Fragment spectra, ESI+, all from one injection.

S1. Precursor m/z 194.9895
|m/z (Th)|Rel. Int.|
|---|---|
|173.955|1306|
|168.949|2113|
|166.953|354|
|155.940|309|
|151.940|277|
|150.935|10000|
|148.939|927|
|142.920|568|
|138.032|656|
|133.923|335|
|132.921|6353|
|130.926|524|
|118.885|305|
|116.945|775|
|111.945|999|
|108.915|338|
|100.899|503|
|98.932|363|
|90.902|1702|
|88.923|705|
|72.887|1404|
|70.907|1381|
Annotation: Likely inorganic or metal-containing ion. Retention time: 3 s.

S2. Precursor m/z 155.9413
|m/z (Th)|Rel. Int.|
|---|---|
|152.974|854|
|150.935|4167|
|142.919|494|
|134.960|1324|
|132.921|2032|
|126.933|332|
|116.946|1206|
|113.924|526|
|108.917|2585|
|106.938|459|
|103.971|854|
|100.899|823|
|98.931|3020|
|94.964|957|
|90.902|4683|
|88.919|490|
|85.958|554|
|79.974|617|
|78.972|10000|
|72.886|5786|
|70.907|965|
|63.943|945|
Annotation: Likely inorganic or metal-containing ion. Retention time: 9 s.

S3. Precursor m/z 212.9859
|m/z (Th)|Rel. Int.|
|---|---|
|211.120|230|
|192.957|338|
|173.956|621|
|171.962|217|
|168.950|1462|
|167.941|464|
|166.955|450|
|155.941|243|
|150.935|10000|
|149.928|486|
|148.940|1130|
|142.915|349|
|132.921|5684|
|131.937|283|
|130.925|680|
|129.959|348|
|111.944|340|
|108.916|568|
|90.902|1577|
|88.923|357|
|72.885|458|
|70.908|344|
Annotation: Likely inorganic or metal-containing ion. Retention time: 11 s.

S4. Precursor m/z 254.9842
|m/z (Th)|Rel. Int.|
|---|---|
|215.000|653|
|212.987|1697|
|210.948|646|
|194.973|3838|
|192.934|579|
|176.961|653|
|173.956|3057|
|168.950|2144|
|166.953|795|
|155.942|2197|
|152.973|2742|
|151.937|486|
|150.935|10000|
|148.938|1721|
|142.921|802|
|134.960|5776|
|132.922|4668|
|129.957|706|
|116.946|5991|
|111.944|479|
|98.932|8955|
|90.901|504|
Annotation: Likely inorganic or metal-containing ion. Retention time: 11 s.

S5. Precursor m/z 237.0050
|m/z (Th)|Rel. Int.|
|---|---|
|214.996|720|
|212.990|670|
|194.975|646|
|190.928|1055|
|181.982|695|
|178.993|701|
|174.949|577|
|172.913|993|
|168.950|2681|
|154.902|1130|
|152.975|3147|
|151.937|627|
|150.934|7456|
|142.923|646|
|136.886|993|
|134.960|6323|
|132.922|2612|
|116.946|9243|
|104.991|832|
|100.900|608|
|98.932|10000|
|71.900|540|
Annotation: Likely inorganic or metal-containing ion. Retention time: 12 s.

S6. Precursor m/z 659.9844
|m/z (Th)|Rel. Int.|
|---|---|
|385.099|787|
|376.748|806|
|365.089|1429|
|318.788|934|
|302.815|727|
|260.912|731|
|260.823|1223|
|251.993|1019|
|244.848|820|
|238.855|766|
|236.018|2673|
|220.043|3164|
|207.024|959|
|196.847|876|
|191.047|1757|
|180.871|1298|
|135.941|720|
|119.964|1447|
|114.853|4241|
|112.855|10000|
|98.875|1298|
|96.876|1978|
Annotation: Likely inorganic or metal-containing ion. This scan alone may not settle the call. Retention time: 14 s.

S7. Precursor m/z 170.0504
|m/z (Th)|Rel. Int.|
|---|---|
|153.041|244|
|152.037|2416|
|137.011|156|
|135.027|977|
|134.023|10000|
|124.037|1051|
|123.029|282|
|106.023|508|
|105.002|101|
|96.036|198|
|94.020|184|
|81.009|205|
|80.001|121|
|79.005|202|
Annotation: Probably not a sample metabolite as such: calcium adduct ion, CaC6H12NO2+. Retention time: 22 s.

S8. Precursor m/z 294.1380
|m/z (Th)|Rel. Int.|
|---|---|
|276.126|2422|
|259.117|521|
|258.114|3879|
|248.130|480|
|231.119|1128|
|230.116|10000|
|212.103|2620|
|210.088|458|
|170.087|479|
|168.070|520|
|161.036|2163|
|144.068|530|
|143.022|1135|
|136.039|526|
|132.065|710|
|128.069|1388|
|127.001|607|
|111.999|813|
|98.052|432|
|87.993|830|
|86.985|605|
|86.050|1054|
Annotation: Precursor loses H2O to 276.126, 2 H2O to 258.114. Low-mass fragments fit 132.065 C5H10NO3+. Retention time: 26 s.

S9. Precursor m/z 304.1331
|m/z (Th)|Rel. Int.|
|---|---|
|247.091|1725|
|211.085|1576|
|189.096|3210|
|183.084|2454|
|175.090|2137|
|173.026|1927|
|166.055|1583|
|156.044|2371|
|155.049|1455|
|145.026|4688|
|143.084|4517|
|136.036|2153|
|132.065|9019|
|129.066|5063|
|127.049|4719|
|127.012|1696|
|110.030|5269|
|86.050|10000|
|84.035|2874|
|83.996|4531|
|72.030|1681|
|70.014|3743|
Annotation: Precursor loses C5H7NO3 to 175.090. Low-mass fragments fit 132.065 C5H10NO3+. Retention time: 75 s.

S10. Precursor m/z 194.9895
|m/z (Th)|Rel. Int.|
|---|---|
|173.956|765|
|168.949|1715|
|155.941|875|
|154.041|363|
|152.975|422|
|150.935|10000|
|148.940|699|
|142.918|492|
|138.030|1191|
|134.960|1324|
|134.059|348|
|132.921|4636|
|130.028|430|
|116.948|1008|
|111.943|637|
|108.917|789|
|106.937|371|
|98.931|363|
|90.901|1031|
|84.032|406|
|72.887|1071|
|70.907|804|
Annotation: Likely inorganic or metal-containing ion. Retention time: 78 s.

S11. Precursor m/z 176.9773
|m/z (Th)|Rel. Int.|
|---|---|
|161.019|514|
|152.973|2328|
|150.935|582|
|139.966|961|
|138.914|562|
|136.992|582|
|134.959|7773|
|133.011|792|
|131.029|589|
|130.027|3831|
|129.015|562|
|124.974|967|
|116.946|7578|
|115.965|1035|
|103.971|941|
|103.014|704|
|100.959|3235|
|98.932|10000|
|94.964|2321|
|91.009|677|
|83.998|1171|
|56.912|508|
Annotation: Likely inorganic or metal-containing ion. Retention time: 97 s.

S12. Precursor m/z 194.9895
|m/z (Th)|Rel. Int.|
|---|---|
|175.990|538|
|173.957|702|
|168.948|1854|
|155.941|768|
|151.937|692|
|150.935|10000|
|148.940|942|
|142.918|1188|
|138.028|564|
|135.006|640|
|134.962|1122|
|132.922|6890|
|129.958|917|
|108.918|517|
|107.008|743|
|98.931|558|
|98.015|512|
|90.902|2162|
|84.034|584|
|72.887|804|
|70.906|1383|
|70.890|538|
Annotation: Likely inorganic or metal-containing ion. Retention time: 105 s.

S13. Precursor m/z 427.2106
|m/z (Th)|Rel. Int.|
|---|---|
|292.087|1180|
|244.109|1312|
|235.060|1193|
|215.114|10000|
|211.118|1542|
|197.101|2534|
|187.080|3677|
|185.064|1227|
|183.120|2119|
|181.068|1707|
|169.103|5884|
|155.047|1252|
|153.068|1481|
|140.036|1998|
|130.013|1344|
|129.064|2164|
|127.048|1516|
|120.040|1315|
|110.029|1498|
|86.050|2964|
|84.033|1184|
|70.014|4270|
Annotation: Unknown. Retention time: 159 s.

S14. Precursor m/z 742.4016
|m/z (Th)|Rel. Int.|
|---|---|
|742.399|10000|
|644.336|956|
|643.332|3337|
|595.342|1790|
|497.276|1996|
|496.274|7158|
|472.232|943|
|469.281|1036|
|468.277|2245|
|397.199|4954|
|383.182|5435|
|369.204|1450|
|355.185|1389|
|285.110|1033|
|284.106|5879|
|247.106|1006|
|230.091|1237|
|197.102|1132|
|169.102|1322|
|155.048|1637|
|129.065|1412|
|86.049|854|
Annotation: Low-mass fragments fit 169.102 C13H13+. Retention time: 174 s.

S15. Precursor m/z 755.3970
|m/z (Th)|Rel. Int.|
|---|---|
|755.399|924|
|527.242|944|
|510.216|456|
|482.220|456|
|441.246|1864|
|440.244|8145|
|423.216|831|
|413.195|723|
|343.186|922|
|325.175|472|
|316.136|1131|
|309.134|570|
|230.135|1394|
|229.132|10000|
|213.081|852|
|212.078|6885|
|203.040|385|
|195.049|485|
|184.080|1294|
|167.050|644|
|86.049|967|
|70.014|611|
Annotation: No annotation. Retention time: 185 s.

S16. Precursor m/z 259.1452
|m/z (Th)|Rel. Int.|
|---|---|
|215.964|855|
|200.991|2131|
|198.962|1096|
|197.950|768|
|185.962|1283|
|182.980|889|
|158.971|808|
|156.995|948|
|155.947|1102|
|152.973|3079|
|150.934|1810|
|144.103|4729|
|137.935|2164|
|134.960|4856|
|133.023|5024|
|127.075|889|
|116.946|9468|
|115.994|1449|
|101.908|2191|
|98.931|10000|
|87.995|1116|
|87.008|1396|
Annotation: Low-mass fragments fit 144.103 C7H14NO2+. Retention time: 207 s.

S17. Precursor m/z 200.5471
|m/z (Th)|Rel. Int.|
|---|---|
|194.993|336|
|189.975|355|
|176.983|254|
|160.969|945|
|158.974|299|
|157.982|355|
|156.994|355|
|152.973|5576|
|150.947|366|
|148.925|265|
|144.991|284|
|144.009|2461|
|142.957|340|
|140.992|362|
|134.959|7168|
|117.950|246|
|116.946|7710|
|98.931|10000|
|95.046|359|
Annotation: Likely inorganic or metal-containing ion. Retention time: 216 s.

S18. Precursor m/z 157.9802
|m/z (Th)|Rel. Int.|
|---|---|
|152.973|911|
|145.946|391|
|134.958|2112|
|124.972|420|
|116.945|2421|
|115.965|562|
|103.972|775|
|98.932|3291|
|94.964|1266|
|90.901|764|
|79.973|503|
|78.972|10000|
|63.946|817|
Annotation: Likely inorganic or metal-containing ion. Retention time: 222 s.

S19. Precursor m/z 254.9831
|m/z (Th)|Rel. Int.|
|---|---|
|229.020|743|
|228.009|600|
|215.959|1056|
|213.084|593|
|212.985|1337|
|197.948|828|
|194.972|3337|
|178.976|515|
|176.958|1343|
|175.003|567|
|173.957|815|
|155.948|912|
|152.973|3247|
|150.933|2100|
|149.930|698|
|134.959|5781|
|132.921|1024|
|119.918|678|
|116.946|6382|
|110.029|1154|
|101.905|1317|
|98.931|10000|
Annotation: Likely inorganic or metal-containing ion. Retention time: 226 s.

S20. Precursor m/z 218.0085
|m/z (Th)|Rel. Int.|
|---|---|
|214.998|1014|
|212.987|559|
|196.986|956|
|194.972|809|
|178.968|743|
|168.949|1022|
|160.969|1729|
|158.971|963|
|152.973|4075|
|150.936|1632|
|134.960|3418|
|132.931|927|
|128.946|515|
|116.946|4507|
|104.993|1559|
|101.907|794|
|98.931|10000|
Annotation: Likely inorganic or metal-containing ion. Retention time: 233 s.

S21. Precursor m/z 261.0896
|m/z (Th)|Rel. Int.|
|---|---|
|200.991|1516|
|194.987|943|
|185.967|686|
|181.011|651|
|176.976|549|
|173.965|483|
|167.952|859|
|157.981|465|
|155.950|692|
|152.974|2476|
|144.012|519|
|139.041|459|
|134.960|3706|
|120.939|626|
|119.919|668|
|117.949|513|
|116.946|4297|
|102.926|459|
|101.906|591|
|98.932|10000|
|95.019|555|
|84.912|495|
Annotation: Likely inorganic or metal-containing ion. Retention time: 237 s.

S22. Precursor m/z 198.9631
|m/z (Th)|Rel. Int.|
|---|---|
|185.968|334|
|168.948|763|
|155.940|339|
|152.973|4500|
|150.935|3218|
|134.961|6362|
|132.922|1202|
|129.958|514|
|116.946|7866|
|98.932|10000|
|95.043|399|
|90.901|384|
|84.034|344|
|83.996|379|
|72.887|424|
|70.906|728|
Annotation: Likely inorganic or metal-containing ion. Retention time: 243 s.

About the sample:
Species: Pseudomonas fluorescens
MS platform: impact HD
Preparation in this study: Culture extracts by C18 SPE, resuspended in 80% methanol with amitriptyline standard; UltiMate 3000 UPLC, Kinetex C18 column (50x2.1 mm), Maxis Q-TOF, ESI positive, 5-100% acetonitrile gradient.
Setting: growth temperature 28 C
Extract: water
Strain: DSM 106121
Medium: DSMZ medium 1
Dataset: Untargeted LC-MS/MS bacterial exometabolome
Keywords: Natural products
Repository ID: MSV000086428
